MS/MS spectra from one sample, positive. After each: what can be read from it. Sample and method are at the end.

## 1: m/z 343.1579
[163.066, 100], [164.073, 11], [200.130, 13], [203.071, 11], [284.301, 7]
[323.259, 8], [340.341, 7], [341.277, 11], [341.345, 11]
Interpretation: Ranked ion formulas (unconfirmed): C18H23N4OS+, score 0.17. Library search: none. Observed at 8.5 min.

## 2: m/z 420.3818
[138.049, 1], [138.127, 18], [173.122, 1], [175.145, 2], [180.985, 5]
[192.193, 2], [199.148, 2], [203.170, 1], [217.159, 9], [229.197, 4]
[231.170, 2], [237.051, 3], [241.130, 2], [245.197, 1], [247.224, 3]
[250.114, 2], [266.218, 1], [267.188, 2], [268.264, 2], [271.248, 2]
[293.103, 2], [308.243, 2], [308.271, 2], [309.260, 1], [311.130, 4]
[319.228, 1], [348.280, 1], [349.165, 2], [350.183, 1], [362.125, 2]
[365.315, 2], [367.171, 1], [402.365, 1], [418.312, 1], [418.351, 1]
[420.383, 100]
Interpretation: Tentative composition C27H50NO2+. Observed at 8.6 min.
Peaks:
420.383 precursor
268.264 C17H34NO+ (C10H16O lost)
229.197 C17H25+ (C10H25NO2 lost)
217.159 C15H21O+
199.148 C15H19+
138.127 C9H16N+

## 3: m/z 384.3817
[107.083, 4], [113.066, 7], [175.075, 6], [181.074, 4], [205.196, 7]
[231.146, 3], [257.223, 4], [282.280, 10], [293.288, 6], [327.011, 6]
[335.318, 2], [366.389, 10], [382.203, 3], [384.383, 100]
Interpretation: Tentative composition C24H50NO2+. A better scan would help confirm this. Observed at 9.0 min.

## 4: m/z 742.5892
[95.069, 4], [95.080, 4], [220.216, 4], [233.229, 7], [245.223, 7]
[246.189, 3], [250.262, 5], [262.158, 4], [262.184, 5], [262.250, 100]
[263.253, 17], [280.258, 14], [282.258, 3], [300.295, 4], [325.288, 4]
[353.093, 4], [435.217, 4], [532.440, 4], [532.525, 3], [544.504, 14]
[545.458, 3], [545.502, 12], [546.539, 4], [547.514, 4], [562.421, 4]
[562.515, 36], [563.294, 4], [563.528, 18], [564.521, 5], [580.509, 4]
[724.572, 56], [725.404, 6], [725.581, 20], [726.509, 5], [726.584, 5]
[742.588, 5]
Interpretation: Tentative composition C42H80NO9+. A better scan would help confirm this. Observed at 9.0 min.
Peaks:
742.588 precursor
724.572 C42H78NO8+ (H2O lost)
562.515 C36H68NO3+ (C6H12O6 lost)
547.514 C36H67O3+ (C6H13NO6 lost)
544.504 C36H66NO2+ (C6H14O7 lost)
262.158 C19H20N+

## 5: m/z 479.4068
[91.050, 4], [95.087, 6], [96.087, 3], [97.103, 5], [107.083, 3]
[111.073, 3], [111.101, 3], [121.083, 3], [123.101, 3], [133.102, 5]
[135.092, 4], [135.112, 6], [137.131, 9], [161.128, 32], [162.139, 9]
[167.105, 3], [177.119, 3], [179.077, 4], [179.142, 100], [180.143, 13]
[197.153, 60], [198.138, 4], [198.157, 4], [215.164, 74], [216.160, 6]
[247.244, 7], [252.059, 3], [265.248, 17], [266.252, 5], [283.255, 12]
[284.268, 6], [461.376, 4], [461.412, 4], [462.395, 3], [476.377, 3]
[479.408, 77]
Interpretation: Likely formula C30H54O4 ([M+H]+, ion C30H55O4+). Observed at 9.0 min.
Chance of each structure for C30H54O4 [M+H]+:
CCCCCCCCC=CCCCCCCCC(=O)OCCCCCCCCC1CCC(=O)O1 (in silico): 6%
CCCCCCCCC=CCCCCCCCC(=O)OC(CCCCCC)CC1CCC(=O)O1 (in silico): 4%
CCCCCCCCC=CCCCCCCCC(=O)OC1CC(=O)OC(CCCCCCC)C1 (in silico): 3%
something else: 87%
Peaks:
479.408 precursor
247.244 C18H31+
215.164 C12H23O3+
197.153 C12H21O2+
179.142 C12H19O+
137.131 C10H17+
133.102 C10H13+
97.103 C7H13+
95.087 C7H11+

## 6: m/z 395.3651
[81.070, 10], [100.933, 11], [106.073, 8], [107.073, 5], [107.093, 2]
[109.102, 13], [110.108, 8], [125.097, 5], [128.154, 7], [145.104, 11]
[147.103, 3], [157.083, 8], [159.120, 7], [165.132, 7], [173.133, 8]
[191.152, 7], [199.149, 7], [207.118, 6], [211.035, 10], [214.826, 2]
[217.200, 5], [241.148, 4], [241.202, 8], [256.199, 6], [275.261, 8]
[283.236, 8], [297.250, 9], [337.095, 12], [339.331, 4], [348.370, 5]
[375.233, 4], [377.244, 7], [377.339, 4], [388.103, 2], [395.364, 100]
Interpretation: Fragments with one fitting formula: 109.102 C8H13+, 81.070 C6H9+. No confident formula. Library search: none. Observed at 9.0 min.

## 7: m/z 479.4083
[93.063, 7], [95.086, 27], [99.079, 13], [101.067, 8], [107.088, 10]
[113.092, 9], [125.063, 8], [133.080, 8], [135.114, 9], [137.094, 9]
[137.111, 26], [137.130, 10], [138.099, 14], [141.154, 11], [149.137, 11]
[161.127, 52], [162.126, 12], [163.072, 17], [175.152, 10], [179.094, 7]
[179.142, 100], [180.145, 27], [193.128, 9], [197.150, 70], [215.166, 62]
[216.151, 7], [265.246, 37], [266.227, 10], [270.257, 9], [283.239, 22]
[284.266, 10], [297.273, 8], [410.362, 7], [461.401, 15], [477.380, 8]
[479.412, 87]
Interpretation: Tentative composition C30H55O4+. Observed at 9.1 min.

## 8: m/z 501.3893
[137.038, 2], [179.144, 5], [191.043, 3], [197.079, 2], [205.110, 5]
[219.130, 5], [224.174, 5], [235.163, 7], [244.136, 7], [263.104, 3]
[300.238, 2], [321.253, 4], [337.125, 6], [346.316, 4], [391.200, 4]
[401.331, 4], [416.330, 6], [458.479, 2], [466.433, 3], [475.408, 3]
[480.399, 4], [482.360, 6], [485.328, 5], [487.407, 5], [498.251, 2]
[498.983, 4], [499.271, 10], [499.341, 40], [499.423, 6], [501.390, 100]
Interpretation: Tentative composition C30H54NaO4+. This ion alone may not settle the call. Observed at 9.1 min.

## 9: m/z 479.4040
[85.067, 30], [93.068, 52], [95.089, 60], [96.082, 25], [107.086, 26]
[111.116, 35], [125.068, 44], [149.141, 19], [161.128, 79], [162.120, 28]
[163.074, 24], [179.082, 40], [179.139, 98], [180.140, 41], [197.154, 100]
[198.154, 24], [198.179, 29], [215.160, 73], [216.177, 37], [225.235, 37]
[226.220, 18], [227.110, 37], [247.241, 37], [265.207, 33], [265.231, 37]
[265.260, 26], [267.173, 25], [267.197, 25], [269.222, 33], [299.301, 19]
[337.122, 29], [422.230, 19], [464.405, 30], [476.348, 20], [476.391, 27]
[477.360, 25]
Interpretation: Tentative composition C30H55O4+. A better scan would help confirm this. Much of the strong signal is not assigned to this ion. Observed at 9.1 min.

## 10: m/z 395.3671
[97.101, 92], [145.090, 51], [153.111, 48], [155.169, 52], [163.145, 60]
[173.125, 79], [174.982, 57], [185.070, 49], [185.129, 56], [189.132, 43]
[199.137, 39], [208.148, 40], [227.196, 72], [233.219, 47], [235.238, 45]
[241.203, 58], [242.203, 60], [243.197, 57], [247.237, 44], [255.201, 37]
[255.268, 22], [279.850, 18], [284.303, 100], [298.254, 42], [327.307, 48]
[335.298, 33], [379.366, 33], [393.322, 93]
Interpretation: Mass differences fit C5H8 to 327.307. Fragments with one fitting formula: 97.101 C7H13+. No confident formula. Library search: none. Observed at 9.1 min.

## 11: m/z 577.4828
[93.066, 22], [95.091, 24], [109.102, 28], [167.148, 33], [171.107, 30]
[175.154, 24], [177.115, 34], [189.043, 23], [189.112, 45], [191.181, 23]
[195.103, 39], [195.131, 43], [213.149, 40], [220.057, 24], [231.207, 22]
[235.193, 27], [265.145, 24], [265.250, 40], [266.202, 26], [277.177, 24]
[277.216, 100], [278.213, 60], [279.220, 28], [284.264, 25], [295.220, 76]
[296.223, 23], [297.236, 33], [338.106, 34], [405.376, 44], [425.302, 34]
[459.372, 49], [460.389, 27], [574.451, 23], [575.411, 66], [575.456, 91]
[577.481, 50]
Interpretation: Tentative composition C34H66NaO5+. This ion alone may not settle the call. Much of the strong signal is not assigned to this ion. Observed at 9.4 min.

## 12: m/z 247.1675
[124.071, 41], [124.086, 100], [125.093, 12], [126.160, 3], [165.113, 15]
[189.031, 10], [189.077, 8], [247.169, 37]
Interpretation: Tentative composition C12H19N6+. A better scan would help confirm this. Observed at 9.9 min.
Peaks:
247.169 precursor
165.113 C8H13N4+ (C4H6N2 lost)
124.086 C6H10N3+ (C6H9N3 lost)

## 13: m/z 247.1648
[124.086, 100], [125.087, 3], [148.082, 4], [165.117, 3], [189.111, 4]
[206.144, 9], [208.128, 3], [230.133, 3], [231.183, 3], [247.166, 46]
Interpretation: Tentative composition C12H19N6+. A better scan would help confirm this. Observed at 9.9 min.
Peaks:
247.166 precursor
189.111 C10H13N4+ (C2H6N2 lost)
124.086 C6H10N3+ (C6H9N3 lost)

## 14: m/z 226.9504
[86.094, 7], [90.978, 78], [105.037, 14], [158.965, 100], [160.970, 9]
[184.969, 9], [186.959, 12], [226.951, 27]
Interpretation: Reads as salt cluster ion (C3H3O6Na4+). A better scan would help confirm this. Observed at 9.9 min.

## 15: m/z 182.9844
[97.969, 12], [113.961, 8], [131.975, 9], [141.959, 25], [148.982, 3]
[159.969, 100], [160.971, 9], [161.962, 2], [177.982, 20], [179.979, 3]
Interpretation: Likely inorganic or metal-containing ion. Observed at 10.0 min.

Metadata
Source given for the study: environmental samples
Instrument: maXis
Setting: temperate forest facility
Treatment: cadaver decomposition
Method: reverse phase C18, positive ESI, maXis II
Material: soil swab near human cadaver
Study: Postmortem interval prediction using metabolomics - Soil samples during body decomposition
